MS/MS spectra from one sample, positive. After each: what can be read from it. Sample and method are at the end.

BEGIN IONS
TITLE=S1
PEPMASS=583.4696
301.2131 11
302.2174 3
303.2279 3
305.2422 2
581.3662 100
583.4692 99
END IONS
Ion formula C36H64NaO4+; adduct and structure open. This ion alone may not settle the call. Elutes at 10.5 min.

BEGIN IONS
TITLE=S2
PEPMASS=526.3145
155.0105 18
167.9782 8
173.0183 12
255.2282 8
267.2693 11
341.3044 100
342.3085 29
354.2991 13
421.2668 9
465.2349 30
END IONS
A weak lead: LPS 18:0, C24H48NO9P, [M+H]+. Elutes at 7.0 min.
Assigned peaks: 155.0105: C3H8O5P+; 341.3044: C21H41O3+; 354.2991: C21H40NO3+

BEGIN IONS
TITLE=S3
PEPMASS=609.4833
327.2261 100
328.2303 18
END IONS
Tentative formulas, best first: C33H70O7P+ (score 0.29, explains 93%). Elutes at 8.3 min.

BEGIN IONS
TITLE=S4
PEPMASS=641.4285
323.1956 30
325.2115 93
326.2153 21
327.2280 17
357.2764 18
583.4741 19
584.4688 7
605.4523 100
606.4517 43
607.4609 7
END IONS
Mass differences fit HCl to 605.4523. Elutes at 10.5 min.

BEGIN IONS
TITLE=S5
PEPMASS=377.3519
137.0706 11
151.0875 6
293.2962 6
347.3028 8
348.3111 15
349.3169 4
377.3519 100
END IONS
Ion formula probably C24H45N2O+. Elutes at 9.2 min.
Ranked candidates for C24H44N2O [M+H]+: 2,6-diamino-3-octadecylphenol, CCCCCCCCCCCCCCCCCCc1ccc(N)c(O)c1N 0.11; 2-(ethylamino)-5-(hexadecylamino)phenol, CCCCCCCCCCCCCCCCNc1ccc(NCC)c(O)c1 0.04; something else 0.85
Assigned peaks: 137.0706: C7H9N2O+; 347.3028: C22H39N2O+ (C2H6 lost); 348.3111: C22H40N2O+•; 377.3519: C24H45N2O+ (precursor)

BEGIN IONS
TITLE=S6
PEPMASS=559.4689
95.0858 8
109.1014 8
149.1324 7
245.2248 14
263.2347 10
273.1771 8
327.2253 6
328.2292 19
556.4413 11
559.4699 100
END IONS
Ion formula probably C36H63O4+. This ion alone may not settle the call. Elutes at 10.8 min.

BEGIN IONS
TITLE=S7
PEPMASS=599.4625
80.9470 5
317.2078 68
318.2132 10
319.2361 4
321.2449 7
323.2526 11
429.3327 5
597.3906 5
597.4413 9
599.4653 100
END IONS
Ion formula probably C36H64NaO5+. Elutes at 9.8 min.
Assigned peaks: 323.2526: C18H36NaO3+; 599.4653: C36H64NaO5+ (precursor)

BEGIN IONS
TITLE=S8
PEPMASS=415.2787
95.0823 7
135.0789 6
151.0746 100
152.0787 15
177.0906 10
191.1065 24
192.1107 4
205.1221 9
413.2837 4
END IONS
Tentative formulas, best first: C21H39N2O6+ (score 0.27, explains 80%); C24H40NaO4+ (score 0.14, explains 83%). Elutes at 8.5 min.

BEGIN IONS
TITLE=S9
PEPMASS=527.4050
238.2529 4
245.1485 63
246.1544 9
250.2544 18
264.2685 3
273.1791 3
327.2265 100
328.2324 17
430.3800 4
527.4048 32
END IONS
Tentative formulas, best first: C29H55N2O6+ (score 0.62, explains 67%). If C29H55N2O6+: main product ions: 327.2265 C17H31N2O4+, 245.1485 C11H21N2O4+, 238.2529 C16H32N+. Elutes at 10.3 min.

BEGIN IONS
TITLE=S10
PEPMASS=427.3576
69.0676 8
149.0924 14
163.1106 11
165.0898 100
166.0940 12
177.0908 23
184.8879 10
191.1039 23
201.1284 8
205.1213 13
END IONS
Tentative formulas, best first: C29H47O2+ (score 0.54, explains 44%). If C29H47O2+: fragment formulas: 205.1213 C13H17O2+, 177.0908 C11H13O2+, 165.0898 C10H13O2+, 163.1106 C11H15O+. Elutes at 9.5 min.

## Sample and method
Source: Homo sapiens
Instrument: maXis
Preparation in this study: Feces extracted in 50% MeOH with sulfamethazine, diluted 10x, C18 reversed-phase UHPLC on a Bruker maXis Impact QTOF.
Treatment: no buffer
Clinical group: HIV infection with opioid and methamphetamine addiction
Method: C18 RP-UHPLC, Bruker maXis Impact
Extract: 50% methanol
Material: feces
Study: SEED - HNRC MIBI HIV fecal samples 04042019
